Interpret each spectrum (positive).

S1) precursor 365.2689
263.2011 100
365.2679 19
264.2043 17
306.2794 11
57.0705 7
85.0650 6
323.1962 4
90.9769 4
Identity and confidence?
Likely formula C22H36O4 ([M+H]+, ion C22H37O4+). A better scan would help confirm this. (p = 0.72). Elutes at 6.4 min.

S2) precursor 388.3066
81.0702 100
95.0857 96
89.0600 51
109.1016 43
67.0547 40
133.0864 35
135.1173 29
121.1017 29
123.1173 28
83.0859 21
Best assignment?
Tentatively 1,4r-diacetoxy-2r-hydroxy-n-heptadeca-16-ene, C=CCCCCCCCCCCCC(CC(O)COC(C)=O)OC(C)=O or a related isomer (C21H38O5, [M+NH4]+). Class: Fatty Acyls. (p = 0.51). Elutes at 6.4 min.
Ranked candidates for C21H38O5 [M+NH4]+: 1,4r-diacetoxy-2r-hydroxy-n-heptadeca-16-ene, C=CCCCCCCCCCCCC(CC(O)COC(C)=O)OC(C)=O: 0.23; 1,2r-diacetoxy-4r-hydroxy-n-heptadeca-16-ene, C=CCCCCCCCCCCCC(O)CC(COC(C)=O)OC(C)=O: 0.10; [(2R,4R)-2-acetyloxy-1-hydroxyheptadec-16-en-4-yl] acetate, C=CCCCCCCCCCCCC(CC(CO)OC(C)=O)OC(C)=O: 0.06; none of these: 0.61

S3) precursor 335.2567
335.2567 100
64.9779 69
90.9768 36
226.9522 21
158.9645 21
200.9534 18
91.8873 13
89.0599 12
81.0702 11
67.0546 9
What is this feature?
Best ion formula, uncertain: C19H36NaO3+. A better scan would help confirm this. Some main peaks are unassigned, so the spectrum may be mixed. Elutes at 6.4 min.

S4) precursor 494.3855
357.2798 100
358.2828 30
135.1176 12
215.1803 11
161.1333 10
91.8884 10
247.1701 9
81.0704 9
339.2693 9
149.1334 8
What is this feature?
Likely formula C29H48O5 ([M+NH4]+, ion C29H52NO5+). Some main peaks are unassigned, so the spectrum may be mixed. Elutes at 6.4 min.

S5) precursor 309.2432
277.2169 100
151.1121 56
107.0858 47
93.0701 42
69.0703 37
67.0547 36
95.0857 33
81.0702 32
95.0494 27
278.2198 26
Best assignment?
Probably FA 18:3;O methyl ester, C19H32O3, as [M+H]+. (p = 0.74). Elutes at 6.4 min.

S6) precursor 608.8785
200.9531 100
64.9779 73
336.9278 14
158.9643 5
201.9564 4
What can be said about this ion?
Reads as inorganic or metal-containing ion. (p = 0.80). Elutes at 6.4 min.

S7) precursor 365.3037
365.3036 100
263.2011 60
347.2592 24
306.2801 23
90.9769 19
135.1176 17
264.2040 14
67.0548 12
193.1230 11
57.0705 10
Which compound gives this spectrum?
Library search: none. No confident formula. Low-mass fragments fit 135.1176 C10H15+, 67.0548 C5H7+, 57.0705 C4H9+. Elutes at 6.4 min.

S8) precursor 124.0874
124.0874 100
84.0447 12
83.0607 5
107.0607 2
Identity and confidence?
Composition C6H10N3+; not identified further. Elutes at 6.5 min.

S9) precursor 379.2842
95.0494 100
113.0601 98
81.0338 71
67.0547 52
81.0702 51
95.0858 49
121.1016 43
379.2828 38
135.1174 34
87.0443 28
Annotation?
Best ion formula, uncertain: C23H39O4+. (p = 0.71). Elutes at 6.5 min.
Ranked candidates for C23H38O4 [M+H]+: Persenone A, CCCCCC=CCC=CCCCCCC=CC(=O)CC(O)COC(C)=O: 0.49; none of these: 0.51

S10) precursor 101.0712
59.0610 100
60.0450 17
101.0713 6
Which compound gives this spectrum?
Likely formula C4H8N2O ([M+H]+, ion C4H9N2O+). Class: Carboxylic acids and derivatives. (p = 0.82). Elutes at 6.5 min.
Ranked candidates for C4H8N2O [M+H]+: N-(1-aminoethylidene)acetamide, CC(=O)N=C(C)N: 0.20; N-(methyliminomethyl)acetamide, CN=CNC(C)=O: 0.05; none of these: 0.75

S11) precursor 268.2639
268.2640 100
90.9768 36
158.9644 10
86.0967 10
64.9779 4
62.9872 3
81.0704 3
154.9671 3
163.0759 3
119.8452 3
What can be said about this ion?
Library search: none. No confident formula. Low-mass fragments fit 86.0967 C5H12N+, 81.0704 C6H9+. Often a marker: 86.0967 (leucine or isoleucine immonium); isomers are possible. Elutes at 6.5 min.

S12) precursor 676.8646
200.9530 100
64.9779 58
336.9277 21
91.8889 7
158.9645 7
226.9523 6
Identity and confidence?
Reads as inorganic or metal-containing ion. (p = 0.80). Elutes at 6.5 min.

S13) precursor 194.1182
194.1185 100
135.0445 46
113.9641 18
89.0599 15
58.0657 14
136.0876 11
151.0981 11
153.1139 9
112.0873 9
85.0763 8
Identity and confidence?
Likely formula C11H15NO2 ([M+H]+, ion C11H16NO2+). Elutes at 6.5 min.

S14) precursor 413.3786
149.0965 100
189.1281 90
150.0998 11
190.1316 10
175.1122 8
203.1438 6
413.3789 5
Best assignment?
Tentatively alpha-Tocopherol, Cc1c(C)c2c(c(C)c1O)CCC(C)(CCCC(C)CCCC(C)CCCC(C)C)O2 or a related isomer (C29H50O2, [M+H-H2O]+). Class: Prenol lipids. (p = 0.60). Elutes at 6.5 min.
Ranked candidates: alpha-Tocopherol, Cc1c(C)c2c(c(C)c1O)CCC(C)(CCCC(C)CCCC(C)CCCC(C)C)O2 as [M+H-H2O]+: 0.60; 2,5,7,8-tetramethyl-2-(4,8,12-trimethyltridecyl)chromene, Cc1cc(C)c2c(c1C)OC(C)(CCCC(C)CCCC(C)CCCC(C)C)C=C2 as [M+H]+ (in silico): 0.04; 2-hexadecyl-2,5,7,8-tetramethyl-3,4-dihydrochromen-6-ol, CCCCCCCCCCCCCCCCC1(C)CCc2c(C)c(O)c(C)c(C)c2O1 as [M+H-H2O]+: 0.03; Cc1cc(C)c2c(c1C)OC(C)(CCCC(C)CCCC(C)CCCC(C)C)C(O)C2 as [M+H-H2O]+: 0.03; Cc1c(C)c2c(c(C)c1O)CC(C)(CCCC(C)CCCC(C)CCCC(C)C)OC2 as [M+H-H2O]+: 0.03; none of these: 0.27

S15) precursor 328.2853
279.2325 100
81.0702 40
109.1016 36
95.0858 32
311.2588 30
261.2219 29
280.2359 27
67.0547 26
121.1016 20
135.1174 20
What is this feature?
A weak lead: FA 18:2;O methyl ester, C19H34O3, [M+NH4]+. (p = 0.58). Elutes at 6.6 min.

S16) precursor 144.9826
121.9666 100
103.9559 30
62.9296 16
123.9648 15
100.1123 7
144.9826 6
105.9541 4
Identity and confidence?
Reads as inorganic or metal-containing ion. (p = 0.80). Elutes at 6.6 min.

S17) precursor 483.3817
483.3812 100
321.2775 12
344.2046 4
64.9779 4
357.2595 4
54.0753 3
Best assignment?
Best ion formula, uncertain: C30H52NaO3+. Elutes at 6.6 min.

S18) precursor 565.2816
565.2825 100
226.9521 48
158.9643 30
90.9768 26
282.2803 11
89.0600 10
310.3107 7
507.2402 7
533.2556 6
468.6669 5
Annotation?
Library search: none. No confident formula. Neutral losses: CH4O to 533.2556. Low-mass fragments fit 89.0600 C4H9O2+. Often a marker: 89.0600 (polyethylene glycol unit); isomers are possible. Elutes at 6.6 min.

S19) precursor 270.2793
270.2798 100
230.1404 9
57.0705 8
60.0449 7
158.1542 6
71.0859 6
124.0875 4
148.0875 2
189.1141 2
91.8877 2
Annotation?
Likely formula C17H35NO ([M+H]+, ion C17H36NO+). (p = 0.89). Elutes at 6.6 min.
Ranked candidates for C17H35NO [M+H]+: N-octylnonanamide, CCCCCCCCNC(=O)CCCCCCCC: 0.10; N,N-bis(2-ethylhexyl)formamide, CCCCC(CC)CN(C=O)CC(CC)CCCC: 0.05; 7-methyl-N-octyloctanamide, CCCCCCCCNC(=O)CCCCCC(C)C: 0.04; none of these: 0.81

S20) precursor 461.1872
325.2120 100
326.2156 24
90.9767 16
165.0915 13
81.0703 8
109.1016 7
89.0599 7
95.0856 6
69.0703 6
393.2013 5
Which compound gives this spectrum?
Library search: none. No confident formula. Low-mass fragments fit 165.0915 C10H13O2+, 109.1016 C8H13+, 95.0856 C7H11+, 89.0599 C4H9O2+, 81.0703 C6H9+, 69.0703 C5H9+. Elutes at 6.6 min.

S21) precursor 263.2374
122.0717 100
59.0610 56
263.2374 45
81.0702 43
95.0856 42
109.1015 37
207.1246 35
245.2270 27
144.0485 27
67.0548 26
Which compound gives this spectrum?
Composition C18H31O+; not identified further. (p = 1.00). Elutes at 6.6 min.

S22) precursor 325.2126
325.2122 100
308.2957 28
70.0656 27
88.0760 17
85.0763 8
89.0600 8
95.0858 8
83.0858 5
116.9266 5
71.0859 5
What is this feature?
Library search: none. No confident formula. Low-mass fragments fit 95.0858 C7H11+, 89.0600 C4H9O2+, 88.0760 C4H10NO+, 85.0763 C4H9N2+, 83.0858 C6H11+, 71.0859 C5H11+, 70.0656 C4H8N+. Often a marker: 89.0600 (polyethylene glycol unit), 70.0656 (proline immonium); isomers are possible. Elutes at 6.6 min.

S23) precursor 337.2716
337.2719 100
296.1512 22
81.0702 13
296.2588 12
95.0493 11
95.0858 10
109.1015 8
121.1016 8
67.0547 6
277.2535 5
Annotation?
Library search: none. No confident formula. Low-mass fragments fit 121.1016 C9H13+, 109.1015 C8H13+, 95.0858 C7H11+, 95.0493 C6H7O+, 81.0702 C6H9+, 67.0547 C5H7+. Elutes at 6.7 min.

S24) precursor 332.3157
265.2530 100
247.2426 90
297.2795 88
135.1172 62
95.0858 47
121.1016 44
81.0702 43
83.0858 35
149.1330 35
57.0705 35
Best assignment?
Tentatively methyl 11-hydroxyoctadecanoate, CCCCCCCC(O)CCCCCCCCCC(=O)OC or a related isomer (C19H38O3, [M+NH4]+). Class: Fatty Acyls. (p = 0.51). Elutes at 6.7 min.
Ranked candidates for C19H38O3 [M+NH4]+: Methyl 12-hydroxyoctadecanoate, CCCCCCC(O)CCCCCCCCCCC(=O)OC: 0.14; methyl 10-hydroxyoctadecanoate, CCCCCCCCC(O)CCCCCCCCC(=O)OC: 0.10; methyl (9R)-9-hydroxyoctadecanoate, CCCCCCCCCC(O)CCCCCCCC(=O)OC: 0.08; methyl 11-hydroxyoctadecanoate, CCCCCCCC(O)CCCCCCCCCC(=O)OC: 0.07; methyl 13-hydroxyoctadecanoate, CCCCCC(O)CCCCCCCCCCCC(=O)OC: 0.03; none of these: 0.58

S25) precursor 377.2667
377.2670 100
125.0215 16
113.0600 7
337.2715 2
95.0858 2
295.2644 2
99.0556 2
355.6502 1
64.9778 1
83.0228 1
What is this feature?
Tentatively Persenone B, CCCCCCCCCCCCCC=CC(=O)CC(O)COC(C)=O or a related isomer (C21H38O4, [M+Na]+). (p = 0.53). Elutes at 6.7 min.
Ranked candidates for C21H38O4 [M+Na]+: Persenone B, CCCCCCCCCCCCCC=CC(=O)CC(O)COC(C)=O: 0.53; none of these: 0.47

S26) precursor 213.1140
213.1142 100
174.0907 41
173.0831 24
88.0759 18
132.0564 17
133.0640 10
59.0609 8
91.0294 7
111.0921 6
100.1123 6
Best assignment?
Best ion formula, uncertain: C12H13N4+. (p = 0.54). Elutes at 6.7 min.

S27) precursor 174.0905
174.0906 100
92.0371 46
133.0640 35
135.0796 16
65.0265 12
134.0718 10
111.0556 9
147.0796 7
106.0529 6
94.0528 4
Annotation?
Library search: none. No confident formula. Neutral losses: HCN to 147.0796. Low-mass fragments fit 134.0718 C7H8N3+. Elutes at 6.8 min.

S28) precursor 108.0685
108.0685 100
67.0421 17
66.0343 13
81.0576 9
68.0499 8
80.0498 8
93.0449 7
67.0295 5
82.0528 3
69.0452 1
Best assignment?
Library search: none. No confident formula. Neutral losses: HCN to 81.0576. Low-mass fragments fit 93.0449 C5H5N2+, 80.0498 C5H6N+, 69.0452 C3H5N2+, 68.0499 C4H6N+, 67.0295 C3H3N2+, 66.0343 C4H4N+. Elutes at 6.8 min.

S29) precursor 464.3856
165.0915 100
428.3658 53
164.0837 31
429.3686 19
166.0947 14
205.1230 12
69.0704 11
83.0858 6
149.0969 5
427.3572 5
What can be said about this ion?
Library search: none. Formula candidates: C27H50N3O3+ 0.47. Neutral losses: 2 H2O to 428.3658. Low-mass fragments fit 165.0915 C10H13O2+, 149.0969 C10H13O+, 83.0858 C6H11+, 69.0704 C5H9+. Elutes at 6.8 min.

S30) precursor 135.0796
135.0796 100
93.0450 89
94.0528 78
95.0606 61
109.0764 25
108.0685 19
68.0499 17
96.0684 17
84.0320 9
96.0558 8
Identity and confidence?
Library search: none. No confident formula. Neutral losses: HCN to 108.0685. Low-mass fragments fit 96.0558 C4H6N3+, 95.0606 C5H7N2+, 93.0450 C5H5N2+, 68.0499 C4H6N+. Elutes at 6.8 min.

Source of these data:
Sample origin: Homo sapiens
Mass spectrometer: Q Exactive
Preparation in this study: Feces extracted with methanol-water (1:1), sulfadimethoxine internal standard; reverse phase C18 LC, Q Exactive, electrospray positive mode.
Material: feces
Extract: methanol-water (1:1)
Material form: lyophilized
Method: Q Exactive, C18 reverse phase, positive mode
Treatment: vegan diet
Project: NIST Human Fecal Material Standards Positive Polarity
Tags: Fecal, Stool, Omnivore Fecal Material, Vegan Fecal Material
